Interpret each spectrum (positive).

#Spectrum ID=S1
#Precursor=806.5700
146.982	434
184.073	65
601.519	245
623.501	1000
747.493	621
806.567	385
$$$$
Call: Probably PC 36:3, C44H82NO8P, as [M+Na]+. Elutes at 19.6 min.
Assigned peaks: 146.982 C2H5NaO4P+; 601.519 C39H69O4+; 747.493 C41H73NaO8P+ loss of C3H9N; 806.567 C44H82NNaO8P+ (precursor)

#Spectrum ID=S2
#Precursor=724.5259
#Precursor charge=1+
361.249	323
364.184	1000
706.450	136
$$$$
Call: Ion formula probably C41H75NO7P+. This scan alone may not settle the call. Elutes at 20.1 min.

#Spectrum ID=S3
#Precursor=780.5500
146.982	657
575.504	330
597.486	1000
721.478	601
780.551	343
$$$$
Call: C42H80NNaO8P+; most likely C42H80NO8P as [M+Na]+. No structure assigned. Class: Glycerophospholipids. Elutes at 18.9 min.
Assigned peaks: 146.982 C2H5NaO4P+; 575.504 C37H67O4+; 721.478 C39H71NaO8P+ loss of C3H9N; 780.551 C42H80NNaO8P+ (precursor)

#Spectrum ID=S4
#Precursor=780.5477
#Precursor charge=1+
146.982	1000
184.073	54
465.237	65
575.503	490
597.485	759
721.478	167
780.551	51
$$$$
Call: C42H80NNaO8P+; most likely C42H80NO8P as [M+Na]+. No structure assigned. Elutes at 19.1 min.
Assigned peaks: 146.982 C2H5NaO4P+; 465.237 C23H39NaO6P+; 575.503 C37H67O4+; 721.478 C39H71NaO8P+ loss of C3H9N; 780.551 C42H80NNaO8P+ (precursor)

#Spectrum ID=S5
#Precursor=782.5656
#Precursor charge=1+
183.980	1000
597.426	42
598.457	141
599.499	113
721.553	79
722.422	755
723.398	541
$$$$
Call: Ion formula probably C44H81NO8P+. This scan alone may not settle the call. Some main peaks are unassigned, so the spectrum may be mixed. Elutes at 18.9 min.

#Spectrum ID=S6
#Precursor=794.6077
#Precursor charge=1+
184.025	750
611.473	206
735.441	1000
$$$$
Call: Ion formula probably C46H85NO7P+. This scan alone may not settle the call. Some main peaks are unassigned, so the spectrum may be mixed. Elutes at 20.0 min.

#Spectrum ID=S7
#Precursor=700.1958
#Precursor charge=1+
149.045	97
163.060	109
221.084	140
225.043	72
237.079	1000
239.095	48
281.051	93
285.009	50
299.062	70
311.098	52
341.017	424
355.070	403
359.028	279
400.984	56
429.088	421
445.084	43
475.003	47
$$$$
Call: Reads as siloxane background ion. Elutes at 19.4 min.

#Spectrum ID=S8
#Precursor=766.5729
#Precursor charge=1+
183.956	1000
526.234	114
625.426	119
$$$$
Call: Probably PC 36:3, C44H82NO8P, as [M+H-H2O]+. This scan alone may not settle the call. Elutes at 19.7 min.

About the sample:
Instrument: LTQ Velos ETD
Preparation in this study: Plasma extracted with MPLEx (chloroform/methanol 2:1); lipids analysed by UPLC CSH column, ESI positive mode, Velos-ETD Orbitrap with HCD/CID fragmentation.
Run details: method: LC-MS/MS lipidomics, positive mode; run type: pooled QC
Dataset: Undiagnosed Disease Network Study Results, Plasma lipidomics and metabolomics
